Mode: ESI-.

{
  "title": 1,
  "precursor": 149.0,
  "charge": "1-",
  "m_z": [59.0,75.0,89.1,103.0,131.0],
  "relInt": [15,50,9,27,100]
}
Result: Best ion formula, uncertain: C5H9O5-. A better scan would help confirm this. Retention time: 420 s. Energy setting: 35.

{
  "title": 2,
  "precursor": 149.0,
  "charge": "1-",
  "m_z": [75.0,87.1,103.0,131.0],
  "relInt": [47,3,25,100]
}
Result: Best ion formula, uncertain: C5H9O5-. A better scan would help confirm this. Retention time: 421 s. Energy setting: 35.

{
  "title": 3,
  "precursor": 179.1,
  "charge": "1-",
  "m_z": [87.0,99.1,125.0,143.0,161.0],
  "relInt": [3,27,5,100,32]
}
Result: Best ion formula, uncertain: C6H11O6-. A better scan would help confirm this. Retention time: 422 s. Energy setting: 35.

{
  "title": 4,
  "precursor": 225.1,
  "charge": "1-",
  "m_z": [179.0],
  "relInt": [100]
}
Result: Best ion formula, uncertain: C7H13O8-. This ion alone may not settle the call. Retention time: 423 s. Energy setting: 35.

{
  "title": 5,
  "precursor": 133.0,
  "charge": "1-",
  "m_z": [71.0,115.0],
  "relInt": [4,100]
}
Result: Best ion formula, uncertain: C4H5O5-. A better scan would help confirm this. Retention time: 424 s. Energy setting: 35.

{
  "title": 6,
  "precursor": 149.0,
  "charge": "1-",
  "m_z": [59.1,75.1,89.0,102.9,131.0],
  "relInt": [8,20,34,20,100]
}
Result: Best ion formula, uncertain: C5H9O5-. Retention time: 424 s. Energy setting: 35.

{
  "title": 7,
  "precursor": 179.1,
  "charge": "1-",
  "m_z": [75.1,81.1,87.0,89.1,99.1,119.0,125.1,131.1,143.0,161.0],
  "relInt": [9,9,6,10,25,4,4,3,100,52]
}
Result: Best ion formula, uncertain: C6H11O6-. A better scan would help confirm this. Retention time: 424 s. Energy setting: 35.

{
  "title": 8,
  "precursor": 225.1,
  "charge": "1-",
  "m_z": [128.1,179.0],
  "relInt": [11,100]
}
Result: Best ion formula, uncertain: C7H13O8-. This ion alone may not settle the call. Retention time: 425 s. Energy setting: 35.

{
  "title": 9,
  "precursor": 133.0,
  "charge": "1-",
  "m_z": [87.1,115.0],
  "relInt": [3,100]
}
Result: Best ion formula, uncertain: C4H5O5-. A better scan would help confirm this. Retention time: 426 s. Energy setting: 35.

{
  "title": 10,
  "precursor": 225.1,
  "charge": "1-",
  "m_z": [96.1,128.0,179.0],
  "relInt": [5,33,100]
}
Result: Best ion formula, uncertain: C7H13O8-. This ion alone may not settle the call. Retention time: 426 s. Energy setting: 35.

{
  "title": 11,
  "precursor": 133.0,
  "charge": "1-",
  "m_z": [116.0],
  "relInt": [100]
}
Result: Best ion formula, uncertain: C4H5O5-. A better scan would help confirm this. Retention time: 427 s. Energy setting: 35.

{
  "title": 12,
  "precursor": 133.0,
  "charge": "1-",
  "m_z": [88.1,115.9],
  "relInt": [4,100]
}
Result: Best ion formula, uncertain: C4H5O5-. A better scan would help confirm this. Retention time: 428 s. Energy setting: 35.

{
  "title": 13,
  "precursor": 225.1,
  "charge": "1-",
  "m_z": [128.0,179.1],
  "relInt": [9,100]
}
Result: Best ion formula, uncertain: C7H13O8-. A better scan would help confirm this. Retention time: 431 s. Energy setting: 35.

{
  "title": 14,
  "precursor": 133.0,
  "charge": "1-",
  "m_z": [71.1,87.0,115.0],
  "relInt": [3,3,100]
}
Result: Best ion formula, uncertain: C4H5O5-. A better scan would help confirm this. Retention time: 432 s. Energy setting: 35.

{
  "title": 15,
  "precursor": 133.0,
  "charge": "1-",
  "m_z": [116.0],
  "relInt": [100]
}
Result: Best ion formula, uncertain: C4H5O5-. A better scan would help confirm this. Retention time: 433 s. Energy setting: 35.

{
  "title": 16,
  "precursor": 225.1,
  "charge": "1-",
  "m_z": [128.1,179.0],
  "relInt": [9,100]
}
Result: Best ion formula, uncertain: C7H13O8-. A better scan would help confirm this. Retention time: 433 s. Energy setting: 35.

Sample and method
Listed for the study as a whole: Jatropha curcas, blank sample
MS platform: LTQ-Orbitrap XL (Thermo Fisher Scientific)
Run details: tissue: fruit; organism: Jatropha curcas; dev stage: stage 4
Study: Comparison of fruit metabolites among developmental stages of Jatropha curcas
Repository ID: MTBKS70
